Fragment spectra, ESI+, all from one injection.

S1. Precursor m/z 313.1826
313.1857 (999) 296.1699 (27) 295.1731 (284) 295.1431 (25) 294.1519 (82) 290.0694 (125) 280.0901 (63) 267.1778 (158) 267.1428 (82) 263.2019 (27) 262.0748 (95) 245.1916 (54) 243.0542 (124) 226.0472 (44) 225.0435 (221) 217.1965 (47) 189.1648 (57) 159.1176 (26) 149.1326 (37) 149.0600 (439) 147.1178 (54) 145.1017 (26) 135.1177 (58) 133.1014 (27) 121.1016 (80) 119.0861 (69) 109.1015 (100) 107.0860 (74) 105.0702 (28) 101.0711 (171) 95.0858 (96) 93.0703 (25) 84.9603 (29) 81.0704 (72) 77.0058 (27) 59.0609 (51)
Losses from the precursor: H2O to 295.1731, CH2O2 to 267.1778. By mass alone: 149.1326 C11H17+, 147.1178 C11H15+, 135.1177 C10H15+, 133.1014 C10H13+, 121.1016 C9H13+, 119.0861 C9H11+, 109.1015 C8H13+, 107.0860 C8H11+, 105.0702 C8H9+, 101.0711 C4H9N2O+, 95.0858 C7H11+, 93.0703 C7H9+, 81.0704 C6H9+, 59.0609 C2H7N2+. Eluted at 3.1 min.

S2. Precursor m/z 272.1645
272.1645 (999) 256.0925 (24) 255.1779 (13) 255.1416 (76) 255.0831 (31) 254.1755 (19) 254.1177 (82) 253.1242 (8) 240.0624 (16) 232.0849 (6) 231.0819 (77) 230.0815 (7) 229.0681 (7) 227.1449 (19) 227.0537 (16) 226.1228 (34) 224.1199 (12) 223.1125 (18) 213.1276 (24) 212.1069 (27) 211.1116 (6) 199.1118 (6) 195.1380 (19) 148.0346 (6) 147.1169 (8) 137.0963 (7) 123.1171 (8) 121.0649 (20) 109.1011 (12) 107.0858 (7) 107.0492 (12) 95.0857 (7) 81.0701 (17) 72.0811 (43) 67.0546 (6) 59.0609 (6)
Composition C17H22NO2+; not identified further. This scan alone may not settle the call. Eluted at 2.9 min.

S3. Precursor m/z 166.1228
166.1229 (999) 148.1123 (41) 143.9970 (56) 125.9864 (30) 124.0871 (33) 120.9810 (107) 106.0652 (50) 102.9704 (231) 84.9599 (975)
Best ion formula, uncertain: C10H16NO+. Some main peaks are unassigned, so the spectrum may be mixed. Eluted at 2.8 min.

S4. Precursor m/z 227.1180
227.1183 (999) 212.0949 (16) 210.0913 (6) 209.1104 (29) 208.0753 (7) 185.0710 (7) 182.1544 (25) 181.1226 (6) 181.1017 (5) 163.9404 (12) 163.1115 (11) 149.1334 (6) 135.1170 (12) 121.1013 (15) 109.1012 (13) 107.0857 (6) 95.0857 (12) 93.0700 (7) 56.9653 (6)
Losses from the precursor: NH3 to 210.0913, C3H6 to 185.0710. By mass alone: 149.1334 C11H17+, 135.1170 C10H15+, 121.1013 C9H13+, 109.1012 C8H13+, 107.0857 C8H11+, 95.0857 C7H11+, 93.0700 C7H9+. Eluted at 2.9 min.

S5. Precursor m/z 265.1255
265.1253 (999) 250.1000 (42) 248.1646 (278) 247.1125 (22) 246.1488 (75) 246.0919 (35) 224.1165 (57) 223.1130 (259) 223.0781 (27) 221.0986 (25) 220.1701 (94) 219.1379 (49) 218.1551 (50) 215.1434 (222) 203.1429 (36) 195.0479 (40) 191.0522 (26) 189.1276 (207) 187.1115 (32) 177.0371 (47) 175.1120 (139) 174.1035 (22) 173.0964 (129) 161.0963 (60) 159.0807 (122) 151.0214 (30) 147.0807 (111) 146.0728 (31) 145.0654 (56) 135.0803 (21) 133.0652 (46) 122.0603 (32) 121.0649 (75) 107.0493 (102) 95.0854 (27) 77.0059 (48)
Best ion formula, uncertain: C15H21O2S+. (p = 0.55). Eluted at 2.9 min.
Peaks: 77.0059: C2H5OS+ | 95.0854: C7H11+ | 107.0493: C7H7O+ | 121.0649: C8H9O+ | 133.0652: C9H9O+ | 135.0803: C9H11O+ | 145.0654: C10H9O+ | 146.0728: C10H10O+• | 147.0807: C10H11O+ | 151.0214: C8H7OS+ | 159.0807: C11H11O+ | 161.0963: C11H13O+ | 173.0964: C12H13O+ loss of C3H8OS | 175.1120: C12H15O+ loss of C3H6OS | 177.0371: C10H9OS+ loss of C5H12O | 187.1115: C13H15O+ loss of C2H6OS | 189.1276: C13H17O+ loss of C2H4OS | 191.0522: C11H11OS+ loss of C4H10O | 195.0479: C10H11O2S+ loss of C5H10 | 203.1429: C14H19O+ loss of CH2OS | 215.1434: C15H19O+ loss of H2OS | 219.1379: C14H19O2+ loss of CH2S | 221.0986: C13H17OS+ loss of C2H4O | 223.0781: C12H15O2S+ loss of C3H6 | 265.1253: precursor

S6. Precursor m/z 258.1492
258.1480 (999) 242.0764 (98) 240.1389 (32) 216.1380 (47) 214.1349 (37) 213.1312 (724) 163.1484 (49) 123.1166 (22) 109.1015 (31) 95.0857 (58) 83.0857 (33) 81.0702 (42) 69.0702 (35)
Best ion formula, uncertain: C16H20NO2+. The call may need more than this one scan. Eluted at 3.1 min.

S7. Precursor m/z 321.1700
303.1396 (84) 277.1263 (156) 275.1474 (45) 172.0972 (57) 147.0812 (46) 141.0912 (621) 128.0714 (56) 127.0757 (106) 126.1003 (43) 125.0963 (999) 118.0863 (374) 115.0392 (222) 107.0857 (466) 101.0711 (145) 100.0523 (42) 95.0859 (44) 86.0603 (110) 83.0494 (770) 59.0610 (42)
Best ion formula, uncertain: C18H25O5+. This scan alone may not settle the call. (p = 0.80). Eluted at 3.0 min.
Peaks: 83.0494: C5H7O+ | 95.0859: C7H11+ | 107.0857: C8H11+ | 115.0392: C5H7O3+ | 125.0963: C8H13O+ | 127.0757: C7H11O2+ | 141.0912: C8H13O2+ | 147.0812: C10H11O+

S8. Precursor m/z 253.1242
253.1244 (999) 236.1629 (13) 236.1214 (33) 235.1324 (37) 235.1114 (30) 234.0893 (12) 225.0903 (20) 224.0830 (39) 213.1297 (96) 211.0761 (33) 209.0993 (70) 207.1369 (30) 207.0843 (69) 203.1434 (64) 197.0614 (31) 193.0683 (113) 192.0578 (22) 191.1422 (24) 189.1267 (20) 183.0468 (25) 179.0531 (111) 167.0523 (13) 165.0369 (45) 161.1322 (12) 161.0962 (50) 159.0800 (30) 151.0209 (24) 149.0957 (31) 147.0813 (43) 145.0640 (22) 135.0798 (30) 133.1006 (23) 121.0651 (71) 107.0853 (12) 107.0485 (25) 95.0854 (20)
Losses from the precursor: C4H8 to 197.0614. By mass alone: 161.1322 C12H17+, 133.1006 C10H13+, 121.0651 C8H9O+, 107.0853 C8H11+, 95.0854 C7H11+. Eluted at 3.1 min.

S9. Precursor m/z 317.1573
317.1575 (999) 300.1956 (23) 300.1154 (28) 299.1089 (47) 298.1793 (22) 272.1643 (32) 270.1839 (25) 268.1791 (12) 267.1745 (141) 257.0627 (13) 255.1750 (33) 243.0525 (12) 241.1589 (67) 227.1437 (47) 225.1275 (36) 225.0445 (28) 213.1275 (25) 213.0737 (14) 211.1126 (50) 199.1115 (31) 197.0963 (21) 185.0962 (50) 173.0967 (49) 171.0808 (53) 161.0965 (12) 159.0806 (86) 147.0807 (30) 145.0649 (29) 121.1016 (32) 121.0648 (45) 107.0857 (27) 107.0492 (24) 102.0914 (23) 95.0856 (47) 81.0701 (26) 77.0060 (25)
Reads as calcium adduct ion (CaC15H30O2Cl+). (p = 0.53). Eluted at 3.1 min.

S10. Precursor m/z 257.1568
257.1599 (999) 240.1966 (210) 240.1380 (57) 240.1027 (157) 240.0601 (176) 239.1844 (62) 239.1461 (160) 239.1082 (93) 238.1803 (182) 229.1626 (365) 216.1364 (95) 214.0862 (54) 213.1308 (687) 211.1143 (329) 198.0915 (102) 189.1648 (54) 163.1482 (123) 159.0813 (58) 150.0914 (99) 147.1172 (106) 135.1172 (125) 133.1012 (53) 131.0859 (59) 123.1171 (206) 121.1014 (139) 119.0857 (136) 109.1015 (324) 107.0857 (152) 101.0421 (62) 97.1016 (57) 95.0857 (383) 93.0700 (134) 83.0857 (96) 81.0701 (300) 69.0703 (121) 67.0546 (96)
Best ion formula, uncertain: C14H25O2S+. (p = 0.72). Eluted at 2.9 min.
Peaks: 67.0546: C5H7+ | 69.0703: C5H9+ | 81.0701: C6H9+ | 83.0857: C6H11+ | 93.0700: C7H9+ | 95.0857: C7H11+ | 97.1016: C7H13+ | 101.0421: C5H9S+ | 107.0857: C8H11+ | 109.1015: C8H13+ | 119.0857: C9H11+ | 121.1014: C9H13+ | 123.1171: C9H15+ | 131.0859: C10H11+ | 133.1012: C10H13+ | 135.1172: C10H15+ | 147.1172: C11H15+ | 163.1482: C12H19+ loss of C2H6O2S | 189.1648: C14H21+ loss of H4O2S | 211.1143: C12H19OS+ loss of C2H6O | 213.1308: C12H21OS+ loss of C2H4O | 229.1626: C13H25OS+ loss of CO | 239.1461: C14H23OS+ loss of H2O | 257.1599: precursor

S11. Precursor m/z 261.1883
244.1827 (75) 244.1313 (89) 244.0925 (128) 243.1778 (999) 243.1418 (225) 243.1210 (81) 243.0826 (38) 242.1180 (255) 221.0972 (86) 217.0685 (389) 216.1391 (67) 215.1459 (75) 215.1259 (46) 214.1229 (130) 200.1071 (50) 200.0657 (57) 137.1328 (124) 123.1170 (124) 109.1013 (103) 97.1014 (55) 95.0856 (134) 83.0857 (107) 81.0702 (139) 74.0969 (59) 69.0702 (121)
Losses from the precursor: H2O to 243.1778. By mass alone: 97.1014 C7H13+, 83.0857 C6H11+, 74.0969 C4H12N+, 69.0702 C5H9+. Eluted at 2.9 min.

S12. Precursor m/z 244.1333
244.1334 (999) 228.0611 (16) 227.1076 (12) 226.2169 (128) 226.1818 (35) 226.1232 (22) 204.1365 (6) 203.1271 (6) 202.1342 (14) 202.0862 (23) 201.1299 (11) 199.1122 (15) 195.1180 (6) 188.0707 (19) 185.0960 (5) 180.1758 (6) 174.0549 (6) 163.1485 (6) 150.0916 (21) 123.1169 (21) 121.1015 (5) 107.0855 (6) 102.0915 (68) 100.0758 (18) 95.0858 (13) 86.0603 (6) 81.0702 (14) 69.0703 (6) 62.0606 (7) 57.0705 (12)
Best ion formula, uncertain: C15H18NO2+. (p = 0.88). Eluted at 3.1 min.
Peaks: 57.0705: C4H9+ | 62.0606: C2H8NO+ | 69.0703: C5H9+ | 81.0702: C6H9+ | 86.0603: C4H8NO+ | 95.0858: C7H11+ | 100.0758: C5H10NO+ | 102.0915: C5H12NO+ | 107.0855: C8H11+ | 123.1169: C9H15+ | 150.0916: C9H12NO+ loss of C6H6O | 174.0549: C10H8NO2+ loss of C5H10 | 185.0960: C13H13O+ loss of C2H5NO | 188.0707: C11H10NO2+ loss of C4H8 | 199.1122: C14H15O+ loss of CH3NO | 202.0862: C12H12NO2+ loss of C3H6 | 226.1232: C15H16NO+ loss of H2O | 227.1076: C15H15O2+ loss of NH3 | 244.1334: precursor

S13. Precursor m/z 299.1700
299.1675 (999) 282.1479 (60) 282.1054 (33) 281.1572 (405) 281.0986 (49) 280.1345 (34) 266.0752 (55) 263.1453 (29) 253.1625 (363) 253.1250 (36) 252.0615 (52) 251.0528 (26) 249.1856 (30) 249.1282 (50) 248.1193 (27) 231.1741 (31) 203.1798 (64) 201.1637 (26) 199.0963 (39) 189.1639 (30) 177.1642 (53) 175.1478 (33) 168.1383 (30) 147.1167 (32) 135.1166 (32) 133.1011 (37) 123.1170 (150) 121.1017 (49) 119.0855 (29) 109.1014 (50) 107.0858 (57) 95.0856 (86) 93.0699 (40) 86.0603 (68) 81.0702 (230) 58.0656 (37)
By mass alone: 121.1017 C9H13+, 95.0856 C7H11+, 93.0699 C7H9+, 86.0603 C4H8NO+, 81.0702 C6H9+, 58.0656 C3H8N+. Eluted at 3.0 min.

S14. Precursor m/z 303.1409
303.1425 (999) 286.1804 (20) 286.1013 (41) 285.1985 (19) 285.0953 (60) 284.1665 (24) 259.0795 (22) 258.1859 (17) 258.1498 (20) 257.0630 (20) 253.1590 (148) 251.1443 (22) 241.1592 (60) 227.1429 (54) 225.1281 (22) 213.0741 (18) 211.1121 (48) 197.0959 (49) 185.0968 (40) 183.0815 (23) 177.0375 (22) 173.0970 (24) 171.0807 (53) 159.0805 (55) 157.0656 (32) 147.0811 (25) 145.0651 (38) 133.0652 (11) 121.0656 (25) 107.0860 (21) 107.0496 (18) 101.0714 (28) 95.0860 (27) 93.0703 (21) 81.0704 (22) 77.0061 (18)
Reads as calcium adduct ion (CaC12H27N2O2S+). (p = 0.52). Eluted at 2.8 min.

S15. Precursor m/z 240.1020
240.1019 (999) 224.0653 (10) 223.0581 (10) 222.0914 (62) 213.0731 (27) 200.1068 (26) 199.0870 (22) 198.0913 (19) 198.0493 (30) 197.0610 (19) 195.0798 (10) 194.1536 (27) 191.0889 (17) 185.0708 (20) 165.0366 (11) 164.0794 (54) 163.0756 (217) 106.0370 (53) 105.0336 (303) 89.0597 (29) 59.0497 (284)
Likely formula C15H13NO2 ([M+H]+, ion C15H14NO2+). (p = 0.80). Eluted at 3.1 min.
Peaks: 59.0497: C3H7O+ | 105.0336: C7H5O+ | 163.0756: C10H11O2+ loss of C5H3N | 197.0610: C13H9O2+ loss of C2H5N | 198.0913: C13H12NO+ loss of C2H2O | 222.0914: C15H12NO+ loss of H2O | 240.1019: precursor

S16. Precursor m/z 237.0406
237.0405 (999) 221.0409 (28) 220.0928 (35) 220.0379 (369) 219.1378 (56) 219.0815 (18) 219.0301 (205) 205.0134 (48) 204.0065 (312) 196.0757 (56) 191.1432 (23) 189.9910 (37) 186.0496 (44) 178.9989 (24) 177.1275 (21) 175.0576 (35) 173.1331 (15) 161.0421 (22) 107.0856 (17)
Ranked ion formulas (unconfirmed): C11H9O6+, score 0.66; C12H13OS2+, score 0.28. The first would be C11H8O6 as [M+H]+. Losses from the precursor: H2O to 219.0301, CH4O to 205.0134. Eluted at 3.0 min.

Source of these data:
Source given for the study: environmental samples
Mass spectrometer: Q Exactive
Study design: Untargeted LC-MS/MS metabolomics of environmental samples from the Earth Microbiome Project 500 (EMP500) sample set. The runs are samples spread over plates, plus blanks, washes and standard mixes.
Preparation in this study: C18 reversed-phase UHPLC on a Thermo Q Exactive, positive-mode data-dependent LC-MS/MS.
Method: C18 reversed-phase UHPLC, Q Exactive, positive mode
Study: EMP 500 Metabolomics
Keywords: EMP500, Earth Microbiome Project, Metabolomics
